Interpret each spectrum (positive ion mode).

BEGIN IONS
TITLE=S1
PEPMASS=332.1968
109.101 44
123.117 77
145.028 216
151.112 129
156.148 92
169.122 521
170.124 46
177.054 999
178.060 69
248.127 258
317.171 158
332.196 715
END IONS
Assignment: Ion formula probably C18H26N3O3+. This ion alone may not settle the call. Observed at 3.4 min.
Peak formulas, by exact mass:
  m/z 332.196 precursor
  m/z 248.127 C14H18NO3+ (C4H8N2 lost)
  m/z 177.054 C10H9O3+
  m/z 169.122 C10H17O2+
  m/z 151.112 C10H15O+
  m/z 145.028 C9H5O2+
  m/z 123.117 C9H15+
  m/z 109.101 C8H13+

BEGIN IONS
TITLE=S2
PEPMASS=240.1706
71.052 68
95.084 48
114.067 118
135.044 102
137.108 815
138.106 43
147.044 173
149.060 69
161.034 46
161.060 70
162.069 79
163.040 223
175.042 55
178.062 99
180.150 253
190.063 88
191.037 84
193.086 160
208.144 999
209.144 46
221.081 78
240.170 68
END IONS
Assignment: Ion formula probably C12H22N3O2+. This spectrum alone may not be enough to confirm it. Observed at 3.9 min.
Peak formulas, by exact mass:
  m/z 240.170 precursor
  m/z 208.144 C11H18N3O+ (CH4O lost)
  m/z 180.150 C10H18N3+ (C2H4O2 lost)
  m/z 137.108 C8H13N2+
  m/z 114.067 C4H8N3O+

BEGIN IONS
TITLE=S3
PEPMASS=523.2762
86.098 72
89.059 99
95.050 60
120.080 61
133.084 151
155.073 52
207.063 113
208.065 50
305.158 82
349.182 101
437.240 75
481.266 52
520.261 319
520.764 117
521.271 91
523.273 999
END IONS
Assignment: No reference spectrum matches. No confident formula. Precursor loses C2H2O to 481.266. Fragments with one fitting formula: 120.080 C8H10N+, 89.059 C4H9O2+. Observed at 4.2 min.

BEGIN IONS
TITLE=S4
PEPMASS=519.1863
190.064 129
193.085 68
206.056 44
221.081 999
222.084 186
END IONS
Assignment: C26H31O11+; most likely C26H30O11 as [M+H]+. No structure assigned. Observed at 5.0 min.
Peak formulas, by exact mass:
  m/z 221.081 C12H13O4+
Structure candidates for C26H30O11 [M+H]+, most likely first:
  COc1cc(C=CC(=O)OCC2OC(Oc3ccc(C(C)=O)cc3)C(O)C(O)C2O)cc(OC)c1OC (0.39)
  none of these (0.61)

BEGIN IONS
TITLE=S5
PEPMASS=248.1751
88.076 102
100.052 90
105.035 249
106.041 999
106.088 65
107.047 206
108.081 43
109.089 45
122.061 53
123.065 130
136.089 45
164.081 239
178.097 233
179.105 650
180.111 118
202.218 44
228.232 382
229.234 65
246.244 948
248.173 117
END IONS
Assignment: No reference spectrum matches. No confident formula. Fragments with one fitting formula: 122.061 C7H8NO+, 88.076 C4H10NO+. Observed at 5.1 min.

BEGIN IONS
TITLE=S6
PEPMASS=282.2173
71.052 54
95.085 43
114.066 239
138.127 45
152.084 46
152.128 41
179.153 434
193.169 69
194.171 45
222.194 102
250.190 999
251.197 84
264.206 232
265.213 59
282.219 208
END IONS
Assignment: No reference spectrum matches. No confident formula. Precursor loses H2O to 264.206, CH4O to 250.190. Fragments with one fitting formula: 114.066 C4H8N3O+. Observed at 5.2 min.

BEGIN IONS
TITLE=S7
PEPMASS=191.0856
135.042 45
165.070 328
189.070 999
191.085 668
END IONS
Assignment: The ion is C15H11+. Observed at 6.9 min.

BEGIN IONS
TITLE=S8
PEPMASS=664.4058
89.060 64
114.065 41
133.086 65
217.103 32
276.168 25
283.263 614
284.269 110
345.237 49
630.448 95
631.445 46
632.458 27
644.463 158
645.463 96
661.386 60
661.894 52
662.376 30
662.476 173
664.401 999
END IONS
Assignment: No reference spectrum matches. No confident formula. Fragments with one fitting formula: 133.086 C6H13O3+, 89.060 C4H9O2+. Observed at 8.1 min.

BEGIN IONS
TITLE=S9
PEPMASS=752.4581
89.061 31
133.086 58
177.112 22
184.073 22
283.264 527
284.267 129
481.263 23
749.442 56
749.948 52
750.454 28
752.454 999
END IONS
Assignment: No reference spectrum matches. Tentative formulas, best first: C40H66NO12+ (score 0.33, explains 50%). Fragments with one fitting formula: 133.086 C6H13O3+. Observed at 8.1 min.

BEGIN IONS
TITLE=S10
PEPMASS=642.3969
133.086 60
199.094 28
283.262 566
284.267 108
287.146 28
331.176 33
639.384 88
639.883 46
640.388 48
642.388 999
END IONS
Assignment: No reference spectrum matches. Tentative formulas, best first: C35H57NNaO8+ (score 0.16, explains 59%). Fragments with one fitting formula: 133.086 C6H13O3+. Observed at 8.2 min.

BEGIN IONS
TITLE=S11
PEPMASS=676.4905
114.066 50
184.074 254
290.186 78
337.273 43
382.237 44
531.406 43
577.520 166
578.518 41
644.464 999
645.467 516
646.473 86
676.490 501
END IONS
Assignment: Ion formula probably C36H71NO8P+. Observed at 8.3 min.
Peak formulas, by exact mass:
  m/z 676.490 precursor
  m/z 644.464 C35H67NO7P+ (CH4O lost)
  m/z 531.406 C33H55O5+
  m/z 337.273 C21H37O3+
  m/z 184.074 C5H15NO4P+

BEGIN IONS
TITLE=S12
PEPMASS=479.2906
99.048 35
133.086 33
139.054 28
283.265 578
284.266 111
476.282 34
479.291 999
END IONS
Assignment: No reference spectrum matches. Tentative formulas, best first: C29H39N2O4+ (score 0.18, explains 61%). Fragments with one fitting formula: 133.086 C6H13O3+. Observed at 8.7 min.

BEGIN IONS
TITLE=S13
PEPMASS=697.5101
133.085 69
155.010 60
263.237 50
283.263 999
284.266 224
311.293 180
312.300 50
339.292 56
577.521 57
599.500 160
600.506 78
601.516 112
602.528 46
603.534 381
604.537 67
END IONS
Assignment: Ion formula probably C36H73O12+. This ion alone may not settle the call. Observed at 8.8 min.

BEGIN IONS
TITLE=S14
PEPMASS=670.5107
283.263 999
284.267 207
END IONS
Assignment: Ion formula probably C34H72NO11+. This spectrum alone may not be enough to confirm it. Observed at 8.9 min.
Peak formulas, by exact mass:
  m/z 283.263 C18H35O2+
Structure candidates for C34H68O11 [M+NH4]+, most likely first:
  C=COCCOCCOCCOCCOCCOCCOCCOCCOCCOCCOCCCCCCCCCCCC (0.10)
  none of these (0.90)

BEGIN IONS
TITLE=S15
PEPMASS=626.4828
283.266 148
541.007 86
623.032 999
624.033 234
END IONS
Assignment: The ion is C32H68NO10+. Some main peaks are unassigned, so the spectrum may be mixed. Observed at 8.9 min.

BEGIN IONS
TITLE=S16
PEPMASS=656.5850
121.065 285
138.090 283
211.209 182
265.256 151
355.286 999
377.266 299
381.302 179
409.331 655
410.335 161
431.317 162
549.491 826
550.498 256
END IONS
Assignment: The ion is C39H78NO6+. Observed at 10.7 min.

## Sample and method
Source given for the study: food metagenome
MS platform: maXis
Study design: A broad survey of food and beverage samples (plant, animal, fungal, complex foods and drinks) profiled by untargeted LC-MS/MS after a standard ethanol extraction. The design is a reference catalogue of many food types rather than a controlled intervention.
Sample metadata: material: Rice_wild_100_cooked_NS_as_to_fat_added_in_cooking; extract: ethanol-water (19:1); food category: food_source_complex; setting: solid material, frozen; method: C18 reverse phase UHPLC, ESI positive, Bruker maXis impact HD
Study: GFOP - Food - Beverage - Data set 1
Repository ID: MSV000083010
